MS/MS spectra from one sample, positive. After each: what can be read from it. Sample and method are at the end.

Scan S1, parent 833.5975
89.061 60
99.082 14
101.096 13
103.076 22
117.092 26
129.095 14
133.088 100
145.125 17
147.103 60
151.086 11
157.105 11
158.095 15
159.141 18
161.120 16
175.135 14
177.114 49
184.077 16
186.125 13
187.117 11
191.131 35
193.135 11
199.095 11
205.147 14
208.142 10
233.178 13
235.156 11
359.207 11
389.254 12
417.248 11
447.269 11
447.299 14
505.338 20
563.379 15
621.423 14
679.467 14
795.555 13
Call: Best ion formula, uncertain: C47H87NaO8P+. This ion alone may not settle the call. Some main peaks are unassigned, so the spectrum may be mixed. Observed at 10.5 min.

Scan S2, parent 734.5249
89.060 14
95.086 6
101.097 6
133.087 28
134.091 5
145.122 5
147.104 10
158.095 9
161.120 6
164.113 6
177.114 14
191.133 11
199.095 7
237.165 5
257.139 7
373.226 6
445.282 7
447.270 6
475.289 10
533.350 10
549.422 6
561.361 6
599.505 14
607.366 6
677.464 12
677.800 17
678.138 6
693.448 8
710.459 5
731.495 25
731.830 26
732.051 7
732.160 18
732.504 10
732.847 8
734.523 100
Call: By mass alone: 101.097 C6H13O+, 95.086 C7H11+, 89.060 C4H9O2+. Observed at 11.2 min.

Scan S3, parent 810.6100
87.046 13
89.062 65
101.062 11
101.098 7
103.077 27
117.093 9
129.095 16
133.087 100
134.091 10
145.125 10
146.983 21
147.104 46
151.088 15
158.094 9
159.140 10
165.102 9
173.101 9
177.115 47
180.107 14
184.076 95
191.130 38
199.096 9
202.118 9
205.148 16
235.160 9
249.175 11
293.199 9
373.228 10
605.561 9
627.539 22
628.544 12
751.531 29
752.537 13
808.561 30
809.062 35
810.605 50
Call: By mass alone: 159.140 C9H19O2+, 103.077 C5H11O2+. Observed at 10.4 min.

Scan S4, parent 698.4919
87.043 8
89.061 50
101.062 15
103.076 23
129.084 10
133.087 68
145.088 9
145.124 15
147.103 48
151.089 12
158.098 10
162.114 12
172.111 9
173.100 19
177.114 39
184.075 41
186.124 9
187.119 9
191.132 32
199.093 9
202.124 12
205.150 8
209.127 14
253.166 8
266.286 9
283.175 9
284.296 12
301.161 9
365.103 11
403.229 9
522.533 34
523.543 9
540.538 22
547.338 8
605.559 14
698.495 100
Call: By mass alone: 162.114 C7H16NO3+, 158.098 C11H12N+, 103.076 C5H11O2+. Observed at 10.7 min.

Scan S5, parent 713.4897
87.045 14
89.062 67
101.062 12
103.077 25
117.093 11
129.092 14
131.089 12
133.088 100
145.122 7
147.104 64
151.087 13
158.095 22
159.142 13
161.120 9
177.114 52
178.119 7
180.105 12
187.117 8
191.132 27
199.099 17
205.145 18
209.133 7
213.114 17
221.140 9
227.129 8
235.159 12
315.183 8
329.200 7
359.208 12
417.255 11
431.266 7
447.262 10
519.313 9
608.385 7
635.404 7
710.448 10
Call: By mass alone: 87.045 C4H7O2+. Observed at 10.4 min.

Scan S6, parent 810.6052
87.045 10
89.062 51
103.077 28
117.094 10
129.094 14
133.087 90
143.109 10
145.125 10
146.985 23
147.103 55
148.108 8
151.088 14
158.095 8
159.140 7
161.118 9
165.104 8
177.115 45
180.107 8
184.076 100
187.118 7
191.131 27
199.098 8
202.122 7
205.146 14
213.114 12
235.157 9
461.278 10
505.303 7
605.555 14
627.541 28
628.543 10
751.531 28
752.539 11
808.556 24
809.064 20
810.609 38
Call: Best ion formula, uncertain: C46H85NO8P+. A better scan would help confirm this. (p = 0.76). Observed at 10.3 min.
Annotated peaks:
- 810.609 = C46H85NO8P+ precursor
- 752.539 = C43H77O8P+•
- 751.531 = C43H76O8P+ (C3H9N lost)
- 605.555 = C39H73O4+
- 213.114 = C11H17O4+
- 205.146 = C13H19NO+•
- 199.098 = C10H15O4+
- 191.131 = C12H17NO+•
- 184.076 = C12H10NO+
- 161.118 = C8H17O3+
- 147.103 = C7H15O3+
- 146.985 = C4H4O4P+
- 87.045 = C4H7O2+

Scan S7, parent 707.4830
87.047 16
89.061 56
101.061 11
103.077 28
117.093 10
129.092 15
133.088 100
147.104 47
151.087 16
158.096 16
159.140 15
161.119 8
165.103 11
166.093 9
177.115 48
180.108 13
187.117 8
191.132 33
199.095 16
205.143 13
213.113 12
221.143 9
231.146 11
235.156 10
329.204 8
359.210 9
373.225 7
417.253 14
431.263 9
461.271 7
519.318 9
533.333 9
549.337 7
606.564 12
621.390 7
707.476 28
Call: By mass alone: 161.119 C8H17O3+, 103.077 C5H11O2+, 101.061 C5H9O2+. Observed at 10.3 min.

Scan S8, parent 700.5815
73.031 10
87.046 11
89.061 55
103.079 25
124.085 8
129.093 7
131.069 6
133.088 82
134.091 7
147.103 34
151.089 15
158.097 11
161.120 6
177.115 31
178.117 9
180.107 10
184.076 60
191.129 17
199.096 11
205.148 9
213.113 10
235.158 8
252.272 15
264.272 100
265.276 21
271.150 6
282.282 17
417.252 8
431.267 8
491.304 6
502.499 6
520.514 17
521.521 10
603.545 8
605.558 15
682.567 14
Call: By mass alone: 158.097 C11H12N+, 147.103 C7H15O3+. Observed at 10.4 min.

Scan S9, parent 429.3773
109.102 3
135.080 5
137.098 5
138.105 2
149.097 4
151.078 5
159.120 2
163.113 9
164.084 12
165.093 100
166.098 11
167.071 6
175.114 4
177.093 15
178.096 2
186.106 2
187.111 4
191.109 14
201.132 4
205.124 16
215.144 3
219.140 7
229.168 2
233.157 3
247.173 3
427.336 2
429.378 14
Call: By mass alone: 165.093 C10H13O2+, 163.113 C11H15O+. Observed at 10.6 min.

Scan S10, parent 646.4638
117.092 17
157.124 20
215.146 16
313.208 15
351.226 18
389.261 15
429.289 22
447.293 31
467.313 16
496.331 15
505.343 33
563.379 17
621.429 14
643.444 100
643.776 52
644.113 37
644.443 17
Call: By mass alone: 157.124 C9H17O2+, 117.092 C6H13O2+. Observed at 11.3 min.

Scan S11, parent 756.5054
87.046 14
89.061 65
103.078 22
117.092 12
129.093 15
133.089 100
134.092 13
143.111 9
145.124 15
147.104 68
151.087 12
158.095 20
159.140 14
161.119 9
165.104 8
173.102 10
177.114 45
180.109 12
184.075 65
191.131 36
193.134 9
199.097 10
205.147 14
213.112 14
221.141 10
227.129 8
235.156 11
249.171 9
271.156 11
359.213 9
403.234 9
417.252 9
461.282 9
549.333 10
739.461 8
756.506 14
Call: By mass alone: 117.092 C6H13O2+, 89.061 C4H9O2+. Observed at 10.4 min.

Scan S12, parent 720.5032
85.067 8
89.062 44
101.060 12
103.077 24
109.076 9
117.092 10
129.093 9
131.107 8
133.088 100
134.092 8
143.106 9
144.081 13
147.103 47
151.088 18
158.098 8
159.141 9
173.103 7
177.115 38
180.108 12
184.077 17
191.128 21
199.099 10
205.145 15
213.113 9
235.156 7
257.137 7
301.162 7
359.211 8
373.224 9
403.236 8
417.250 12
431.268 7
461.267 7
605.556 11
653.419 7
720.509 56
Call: By mass alone: 158.098 C11H12N+, 151.088 C8H11N2O+, 144.081 C10H10N+, 109.076 C6H9N2+, 103.077 C5H11O2+. Observed at 10.6 min.

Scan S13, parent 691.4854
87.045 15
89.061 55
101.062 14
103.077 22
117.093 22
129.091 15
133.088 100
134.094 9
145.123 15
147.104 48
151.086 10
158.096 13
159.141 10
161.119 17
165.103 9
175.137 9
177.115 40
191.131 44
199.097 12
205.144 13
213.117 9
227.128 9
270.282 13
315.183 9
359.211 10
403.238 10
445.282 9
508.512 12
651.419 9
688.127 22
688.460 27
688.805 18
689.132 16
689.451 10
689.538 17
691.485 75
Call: By mass alone: 103.077 C5H11O2+, 89.061 C4H9O2+, 87.045 C4H7O2+. Observed at 10.3 min.

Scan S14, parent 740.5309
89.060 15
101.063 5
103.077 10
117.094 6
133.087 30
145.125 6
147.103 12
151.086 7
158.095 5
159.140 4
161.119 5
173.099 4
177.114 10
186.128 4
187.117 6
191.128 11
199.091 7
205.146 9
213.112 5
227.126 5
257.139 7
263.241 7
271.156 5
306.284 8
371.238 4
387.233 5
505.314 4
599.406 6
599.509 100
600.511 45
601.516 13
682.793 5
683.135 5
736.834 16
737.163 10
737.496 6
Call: By mass alone: 147.103 C7H15O3+, 89.060 C4H9O2+. Observed at 10.9 min.

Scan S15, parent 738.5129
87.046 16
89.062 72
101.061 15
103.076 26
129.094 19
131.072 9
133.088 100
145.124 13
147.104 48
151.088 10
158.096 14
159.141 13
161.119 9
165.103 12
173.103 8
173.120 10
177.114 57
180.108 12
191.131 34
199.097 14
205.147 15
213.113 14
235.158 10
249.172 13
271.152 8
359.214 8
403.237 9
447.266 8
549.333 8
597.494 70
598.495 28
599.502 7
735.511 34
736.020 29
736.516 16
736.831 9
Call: Mass differences fit C2H8NO4P to 597.494. By mass alone: 173.103 C6H13N4O2+, 101.061 C5H9O2+. Observed at 10.2 min.

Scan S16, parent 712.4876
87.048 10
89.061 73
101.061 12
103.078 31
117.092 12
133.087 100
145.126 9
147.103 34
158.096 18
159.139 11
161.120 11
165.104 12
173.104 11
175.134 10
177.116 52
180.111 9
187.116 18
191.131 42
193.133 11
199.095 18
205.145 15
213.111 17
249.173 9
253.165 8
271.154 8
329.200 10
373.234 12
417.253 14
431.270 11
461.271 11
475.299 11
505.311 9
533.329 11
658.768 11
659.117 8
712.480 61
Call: By mass alone: 147.103 C7H15O3+, 117.092 C6H13O2+, 101.061 C5H9O2+. Observed at 10.5 min.

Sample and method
Source given for the study: food metagenome
MS platform: maXis
Study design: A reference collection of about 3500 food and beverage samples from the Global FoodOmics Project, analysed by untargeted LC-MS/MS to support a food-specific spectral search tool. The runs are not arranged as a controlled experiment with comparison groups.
Extract: ethanol
Method: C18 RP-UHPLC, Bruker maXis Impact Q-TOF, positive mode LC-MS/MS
Material: food and beverage
Study: Global Foodomics dataset 3500
Keywords: food
